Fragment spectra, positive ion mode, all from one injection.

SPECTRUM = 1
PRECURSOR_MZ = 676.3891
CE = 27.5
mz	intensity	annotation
67.0550	43	C5H7+
79.0548	30	C6H7+
81.0341	38	C5H5O+
81.0704	55	C6H9+
93.0704	41	C7H9+
211.1328	31	C12H19O3+
269.1744	66	C15H25O4+
285.1692	27	C15H25O5+
461.2895	33
479.3005	100	C27H43O7+ loss of C6H15NO6
//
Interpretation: C33H58NO13+; most likely C33H54O13 as [M+NH4]+. No structure assigned.

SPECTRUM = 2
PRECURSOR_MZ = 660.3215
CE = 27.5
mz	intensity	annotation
81.0704	9	C6H9+
91.0546	5	C7H7+
119.0492	15	C8H7O+
147.0437	100	C9H7O2+
165.0544	5	C9H9O3+
309.0962	9	C15H17O7+
//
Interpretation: C31H50NO14+; most likely C31H46O14 as [M+NH4]+. No structure assigned.

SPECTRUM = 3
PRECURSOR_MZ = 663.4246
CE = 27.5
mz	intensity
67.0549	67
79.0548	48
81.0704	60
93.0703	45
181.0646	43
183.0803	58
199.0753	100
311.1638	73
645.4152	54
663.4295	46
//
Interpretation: Losses from the precursor: H2O to 645.4152. Low-mass fragments fit 93.0703 C7H9+, 81.0704 C6H9+, 79.0548 C6H7+. No formula scored well. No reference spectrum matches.

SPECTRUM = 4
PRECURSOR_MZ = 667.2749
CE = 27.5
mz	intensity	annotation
493.2212	28
521.2549	9
565.2448	19	C33H33N4O5+ loss of C4H6O3
575.2271	11	C31H33N3O8+•
579.2596	18	C34H35N4O5+ loss of C3H4O3
580.2668	100
607.2543	58	C35H35N4O6+ loss of C2H4O2
635.2490	34	C36H35N4O7+ loss of CH4O
649.2664	13	C37H37N4O7+ loss of H2O
667.2752	84	precursor
//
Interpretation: C37H39N4O8+; most likely C37H38N4O8 as [M+H]+. No structure assigned.

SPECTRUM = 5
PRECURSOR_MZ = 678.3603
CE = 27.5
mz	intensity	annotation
60.0816	6	C3H10N+
86.0969	32	C5H12N+
124.9998	21	C2H6O4P+
184.0731	100	C5H15NO4P+
678.3628	7	precursor
//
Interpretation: Best ion formula, uncertain: C32H57NO12P+.

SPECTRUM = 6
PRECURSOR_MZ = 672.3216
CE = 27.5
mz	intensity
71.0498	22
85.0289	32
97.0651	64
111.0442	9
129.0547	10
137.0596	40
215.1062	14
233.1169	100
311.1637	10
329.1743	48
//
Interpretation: Formula candidates: C32H50NO14+ (score 0.77, explains 84%). Top candidate: [M+NH4]+ of C32H46O14. Assuming C32H50NO14+: assigned ions: 329.1743 C20H25O4+, 311.1637 C20H23O3+, 233.1169 C14H17O3+, 215.1062 C14H15O2+, 137.0596 C8H9O2+, 129.0547 C6H9O3+, 111.0442 C6H7O2+, 97.0651 C6H9O+, 85.0289 C4H5O2+, 71.0498 C4H7O+. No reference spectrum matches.

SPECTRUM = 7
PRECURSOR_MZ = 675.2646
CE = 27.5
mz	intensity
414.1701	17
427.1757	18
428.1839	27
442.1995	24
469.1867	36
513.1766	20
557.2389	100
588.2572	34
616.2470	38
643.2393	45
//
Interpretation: Losses from the precursor: CH4O to 643.2393. No formula scored well. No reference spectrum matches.

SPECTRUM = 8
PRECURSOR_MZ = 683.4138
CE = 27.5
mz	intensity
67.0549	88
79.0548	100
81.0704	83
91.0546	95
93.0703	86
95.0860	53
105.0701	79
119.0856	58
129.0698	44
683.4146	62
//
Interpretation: Low-mass fragments fit 129.0698 C10H9+, 119.0856 C9H11+, 105.0701 C8H9+, 95.0860 C7H11+, 93.0703 C7H9+, 91.0546 C7H7+, 81.0704 C6H9+, 79.0548 C6H7+. Possible markers: 91.0546 (benzyl or tropylium). No formula scored well. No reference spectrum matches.

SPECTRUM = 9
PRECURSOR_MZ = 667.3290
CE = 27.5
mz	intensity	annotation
67.0550	7	C5H7+
79.0549	6	C6H7+
81.0341	8	C5H5O+
85.0289	6	C4H5O2+
91.0546	6	C7H7+
93.0702	6	C7H9+
135.1166	6	C10H15+
439.1940	9	C20H32NaO9+
469.2043	6	C21H34NaO10+ loss of C11H18O3
667.3287	100	precursor
//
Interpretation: Best ion formula, uncertain: C32H52NaO13+.

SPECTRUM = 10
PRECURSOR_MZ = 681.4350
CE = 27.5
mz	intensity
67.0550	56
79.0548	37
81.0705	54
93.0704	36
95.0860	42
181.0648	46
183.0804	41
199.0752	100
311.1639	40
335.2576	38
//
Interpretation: Low-mass fragments fit 95.0860 C7H11+, 93.0704 C7H9+, 79.0548 C6H7+. No formula scored well. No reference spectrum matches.

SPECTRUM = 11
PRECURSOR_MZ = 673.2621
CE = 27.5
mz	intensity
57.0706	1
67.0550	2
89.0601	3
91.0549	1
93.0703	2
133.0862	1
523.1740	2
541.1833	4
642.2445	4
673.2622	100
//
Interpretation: Low-mass fragments fit 133.0862 C6H13O3+, 93.0703 C7H9+, 89.0601 C4H9O2+. Possible markers: 133.0862 (polyethylene glycol unit), 89.0601 (polyethylene glycol unit). No formula scored well. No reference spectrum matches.

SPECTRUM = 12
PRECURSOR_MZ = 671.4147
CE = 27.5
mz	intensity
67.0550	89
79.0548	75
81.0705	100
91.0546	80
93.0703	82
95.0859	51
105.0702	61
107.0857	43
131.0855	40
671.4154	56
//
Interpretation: Low-mass fragments fit 131.0855 C10H11+, 107.0857 C8H11+, 105.0702 C8H9+, 95.0859 C7H11+, 93.0703 C7H9+, 91.0546 C7H7+. Possible markers: 91.0546 (benzyl or tropylium). No formula scored well. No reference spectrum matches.

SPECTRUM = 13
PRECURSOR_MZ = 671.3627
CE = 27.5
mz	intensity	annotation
67.0549	63	C5H7+
79.0548	63	C6H7+
81.0340	100	C5H5O+
81.0704	54	C6H9+
85.0289	49	C4H5O2+
91.0546	54	C7H7+
97.0652	77	C6H9O+
233.1167	68	C14H17O3+
459.2733	92	C27H39O6+
477.2844	87	C27H41O7+ loss of C7H14O6
//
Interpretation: C34H55O13+; most likely C34H54O13 as [M+H]+. No structure assigned.

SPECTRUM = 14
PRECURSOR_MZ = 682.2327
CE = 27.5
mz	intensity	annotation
71.0498	36	C4H7O+
85.0288	41	C4H5O2+
135.0438	10	C8H7O2+
163.0387	90	C9H7O3+
166.0861	10	C9H12NO2+
184.0966	16	C9H14NO3+
194.0809	15	C10H12NO3+
212.0913	100	C10H14NO4+
325.0911	21	C15H17O8+
536.1755	23	C25H30NO12+ loss of C6H10O4
//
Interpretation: C31H40NO16+; most likely C31H39NO16 as [M+H]+. No structure assigned.

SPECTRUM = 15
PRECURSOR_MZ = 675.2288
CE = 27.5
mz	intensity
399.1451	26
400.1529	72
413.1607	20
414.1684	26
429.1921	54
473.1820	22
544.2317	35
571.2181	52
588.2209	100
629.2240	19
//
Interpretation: Losses from the precursor: CH2O2 to 629.2240. Formula candidates: C33H39O15+ (score 0.87, explains 93%); C34H35N4O11+ (score 0.09, explains 97%). Top candidate: [M+H]+ of C33H38O15. Assuming C33H39O15+: fragments: 629.2240 C32H37O13+, 571.2181 C30H35O11+, 473.1820 C25H29O9+, 429.1921 C24H29O7+, 413.1607 C23H25O7+, 399.1451 C22H23O7+. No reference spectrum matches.

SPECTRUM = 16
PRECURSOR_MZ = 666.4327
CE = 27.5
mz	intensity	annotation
60.0815	5	C3H10N+
86.0969	30	C5H12N+
124.9998	19	C2H6O4P+
184.0732	100	C5H15NO4P+
666.4319	5	precursor
//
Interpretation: A weak lead: PC 25:1;O2, C33H64NO10P, [M+H]+.

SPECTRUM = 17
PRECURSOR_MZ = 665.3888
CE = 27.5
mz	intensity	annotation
119.0857	18	C9H11+
133.1011	19	C10H13+
137.0596	60	C8H9O2+
145.1011	16	C11H13+
187.1479	26	C14H19+
233.1534	18	C15H21O2+
357.1329	30	C20H21O6+
457.3310	22	C29H45O4+
485.3264	20	C30H45O5+ loss of C6H12O6
503.3363	100	C30H47O6+ loss of C6H10O5
//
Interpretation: Tentatively CC1(C)CCC2(C(=O)OC3OC(CO)C(O)C(O)C3O)CCC3(C)C(=CC(=O)C4C5(C)CC(O)C(O)C(C)(C)C5CCC43C)C2C1O or a related isomer (C36H56O11, [M+H]+).

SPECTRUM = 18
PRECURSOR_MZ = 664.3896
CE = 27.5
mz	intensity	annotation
67.0549	58	C5H7+
79.0548	24	C6H7+
81.0704	19	C6H9+
93.0703	31	C7H9+
107.0858	21	C8H11+
109.1014	43	C8H13+
135.1167	37	C10H15+
409.2577	53	C23H37O6+
435.2738	100
467.2995	25	C26H43O7+ loss of C6H15NO6
//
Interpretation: Composition C32H58NO13+; not identified further.

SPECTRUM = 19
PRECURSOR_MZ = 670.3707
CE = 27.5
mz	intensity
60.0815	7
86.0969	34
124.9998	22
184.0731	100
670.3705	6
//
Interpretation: Formula candidates: C34H57NO10P+ (score 0.53, explains 84%); C39H53NNaO7+ (score 0.15, explains 84%). Top candidate: [M+H]+ of C34H56NO10P. Assuming C34H57NO10P+: main product ions: 184.0731 C5H15NO4P+, 124.9998 C2H6O4P+, 86.0969 C5H12N+, 60.0815 C3H10N+. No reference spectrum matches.

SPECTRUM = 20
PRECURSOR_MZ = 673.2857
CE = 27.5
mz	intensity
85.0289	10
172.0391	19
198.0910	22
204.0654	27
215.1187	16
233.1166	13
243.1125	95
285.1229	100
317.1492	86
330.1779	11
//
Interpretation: Low-mass fragments fit 85.0289 C4H5O2+. Formula candidates: C36H41N4O9+ (score 0.28, explains 90%). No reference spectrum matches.

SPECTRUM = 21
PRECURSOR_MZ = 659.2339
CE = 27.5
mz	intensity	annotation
437.1627	11	C28H23NO4+•
493.1905	11
521.1824	13
553.2086	22
581.2029	50	C32H29N4O7+ loss of C2H6O3
599.2115	21
613.2291	25	C33H33N4O8+ loss of CH2O2
641.2240	100	C34H33N4O9+ loss of H2O
642.2272	10
659.2339	30	precursor
//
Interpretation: Likely Cc1c(CCC(=O)O)c2cc3[nH]c(cc4nc(cc5nc(cc1[nH]2)C(=O)C5(C)CC(=O)O)C(=O)C4(C)CC(=O)O)c(C)c3CCC(=O)O (C34H34N4O10, [M+H]+). Class: Tetrapyrroles and derivatives.
Chance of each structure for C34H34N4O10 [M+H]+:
- Cc1c(CCC(=O)O)c2cc3[nH]c(cc4nc(cc5nc(cc1[nH]2)C(=O)C5(C)CC(=O)O)C(=O)C4(C)CC(=O)O)c(C)c3CCC(=O)O (73%)
- something else (27%)

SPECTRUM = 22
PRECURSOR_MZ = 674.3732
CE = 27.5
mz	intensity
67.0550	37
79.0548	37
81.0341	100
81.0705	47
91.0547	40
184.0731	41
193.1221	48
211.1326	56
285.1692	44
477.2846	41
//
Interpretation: Formula candidates: C33H56NO13+ (score 0.56, explains 90%). Assuming C33H56NO13+: main product ions: 477.2846 C27H41O7+, 285.1692 C15H25O5+, 211.1326 C12H19O3+, 193.1221 C12H17O2+, 91.0547 C7H7+, 81.0705 C6H9+, 81.0341 C5H5O+, 79.0548 C6H7+, 67.0550 C5H7+. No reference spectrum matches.

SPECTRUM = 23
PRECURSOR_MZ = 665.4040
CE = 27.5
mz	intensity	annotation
95.0859	25	C7H11+
107.0857	22	C8H11+
117.0336	19	C8H5O+
119.0856	32	C9H11+
145.0282	49	C9H5O2+
145.1010	18	C11H13+
177.0544	100	C10H9O3+
195.0650	28	C10H11O4+
201.1635	22	C15H21+
435.3253	29	C30H43O2+
//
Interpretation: C40H57O8+; most likely C40H56O8 as [M+H]+. No structure assigned.
Chance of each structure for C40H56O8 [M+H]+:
- 3-O-trans-Feruloyleuscaphic acid, COc1cc(C=CC(=O)OC2C(O)CC3(C)C(CCC4(C)C3CC=C3C5C(C(=O)O)(CCC(C)C5(C)O)CCC34C)C2(C)C)ccc1O (14%)
- COc1cc(C=CC(=O)OCC2(C)C(O)C(O)CC3(C)C2CCC2(C)C3CC=C3C4CC(C)(C)CCC4(C(=O)O)CCC32C)ccc1O (in silico) (3%)
- something else (83%)

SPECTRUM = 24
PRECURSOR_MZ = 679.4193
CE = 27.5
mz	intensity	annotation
67.0549	66	C5H7+
79.0548	60	C6H7+
81.0704	65	C6H9+
91.0547	74	C7H7+
93.0703	67	C7H9+
95.0859	52	C7H11+
105.0702	67	C8H9+
199.0753	67	C13H11O2+
661.4115	54	C41H57O7+ loss of H2O
679.4172	100	precursor
//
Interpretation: Best ion formula, uncertain: C41H59O8+.

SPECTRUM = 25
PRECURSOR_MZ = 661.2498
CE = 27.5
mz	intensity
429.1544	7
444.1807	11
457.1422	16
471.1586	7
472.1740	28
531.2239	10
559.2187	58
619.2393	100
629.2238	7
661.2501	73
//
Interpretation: Losses from the precursor: C2H2O to 619.2393. Formula candidates: C34H37N4O10+ (score 0.31, explains 93%). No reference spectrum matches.

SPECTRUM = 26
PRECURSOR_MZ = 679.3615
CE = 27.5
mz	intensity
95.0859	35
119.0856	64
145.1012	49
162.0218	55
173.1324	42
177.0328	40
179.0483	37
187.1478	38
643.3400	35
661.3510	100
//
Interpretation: Losses from the precursor: H2O to 661.3510. Low-mass fragments fit 173.1324 C13H17+, 145.1012 C11H13+, 119.0856 C9H11+, 95.0859 C7H11+. Formula candidates: C35H55N2O9S+ (score 0.09, explains 92%). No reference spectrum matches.

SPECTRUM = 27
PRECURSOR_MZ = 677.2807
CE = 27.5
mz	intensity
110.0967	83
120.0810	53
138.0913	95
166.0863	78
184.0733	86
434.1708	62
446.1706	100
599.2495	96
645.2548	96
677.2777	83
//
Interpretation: Losses from the precursor: CH4O to 645.2548. Low-mass fragments fit 138.0913 C8H12NO+, 120.0810 C8H10N+, 110.0967 C7H12N+. Possible markers: 120.0810 (phenylalanine immonium). Formula candidates: C35H41N4O10+ (score 0.26, explains 100%). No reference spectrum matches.

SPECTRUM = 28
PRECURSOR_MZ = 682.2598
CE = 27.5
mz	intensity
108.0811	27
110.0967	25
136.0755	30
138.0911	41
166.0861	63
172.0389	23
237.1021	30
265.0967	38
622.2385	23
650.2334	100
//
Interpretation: Losses from the precursor: CH4O to 650.2334, C2H4O2 to 622.2385. Low-mass fragments fit 138.0911 C8H12NO+, 136.0755 C8H10NO+, 110.0967 C7H12N+, 108.0811 C7H10N+. Possible markers: 136.0755 (tyrosine immonium). Formula candidates: C34H40N3O12+ (score 0.14, explains 100%). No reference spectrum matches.

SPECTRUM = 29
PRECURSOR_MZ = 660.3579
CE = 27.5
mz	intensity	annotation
67.0549	32	C5H7+
79.0548	31	C6H7+
81.0704	21	C6H9+
93.0703	43	C7H9+
107.0858	26	C8H11+
135.1167	39	C10H15+
163.1116	18	C11H15O+
255.1588	74	C14H23O4+
283.1537	43	C15H23O5+
463.2681	100	C26H39O7+ loss of C6H15NO6
//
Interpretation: C32H54NO13+; most likely C32H50O13 as [M+NH4]+. No structure assigned.

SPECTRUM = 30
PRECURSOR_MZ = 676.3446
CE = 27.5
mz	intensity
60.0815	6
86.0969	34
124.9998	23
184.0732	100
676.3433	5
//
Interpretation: Low-mass fragments fit 86.0969 C5H12N+. Formula candidates: C37H51NNaO9+ (score 0.43, explains 86%). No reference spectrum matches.

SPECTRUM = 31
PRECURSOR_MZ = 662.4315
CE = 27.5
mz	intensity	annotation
55.0551	24	C4H7+
69.0706	15	C5H9+
83.0861	62	C6H11+
85.0289	13	C4H5O2+
89.0602	100	C4H9O2+
97.1016	17	C7H13+
133.0859	51	C6H13O3+
177.1120	23	C8H17O4+
327.2011	18	C14H31O8+
483.3526	52	C24H51O9+ loss of C6H13NO5
//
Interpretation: Best ion formula, uncertain: C30H64NO14+.

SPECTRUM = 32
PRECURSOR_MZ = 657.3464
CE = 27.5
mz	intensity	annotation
67.0550	39	C5H7+
79.0548	37	C6H7+
81.0341	100	C5H5O+
81.0704	46	C6H9+
83.0497	38	C5H7O+
91.0547	45	C7H7+
95.0496	35	C6H7O+
105.0702	36	C8H9+
193.1222	58	C12H17O2+
211.1326	88	C12H19O3+
//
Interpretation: C33H53O13+; most likely C33H52O13 as [M+H]+. No structure assigned.

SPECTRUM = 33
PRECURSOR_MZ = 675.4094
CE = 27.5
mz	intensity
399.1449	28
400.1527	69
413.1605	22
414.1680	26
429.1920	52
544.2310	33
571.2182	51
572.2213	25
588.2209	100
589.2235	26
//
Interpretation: Best ion formula, uncertain: C38H59O10+. Some main peaks are unassigned, so the spectrum may be mixed.

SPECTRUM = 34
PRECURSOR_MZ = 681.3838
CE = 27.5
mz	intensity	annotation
81.0704	9	C6H9+
105.0701	12	C8H9+
107.0859	11	C8H11+
119.0856	24	C9H11+
131.0855	10	C10H11+
145.1011	13	C11H13+
173.1324	10	C13H17+
187.1480	14	C14H19+
483.3100	12	C30H43O5+ loss of C6H14O7
519.3312	100	C30H47O7+ loss of C6H10O5
//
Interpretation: Tentatively CC1(C)CCC2(C(=O)OC3OC(CO)C(O)C(O)C3O)CCC3(C)C(=CC(=O)C4C5(C)CC(O)C(O)C(C)(CO)C5CCC43C)C2C1O or a related isomer (C36H56O12, [M+H]+).
Chance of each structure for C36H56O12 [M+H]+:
- CC1(C)CCC2(C(=O)OC3OC(CO)C(O)C(O)C3O)CCC3(C)C(=CC(=O)C4C5(C)CC(O)C(O)C(C)(CO)C5CCC43C)C2C1O (39%)
- Suavissimoside R1, CC1CCC2(C(=O)OC3OC(CO)C(O)C(O)C3O)CCC3(C)C(=CCC4C5(C)CC(O)C(O)C(C)(C(=O)O)C5CCC43C)C2C1(C)O (13%)
- something else (48%)

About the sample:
Source given for the study: Catalpa ovata
MS platform: Q Exactive
Project: Reference metabolome of Catalpa ovata, several tissues, redundant spectra removed
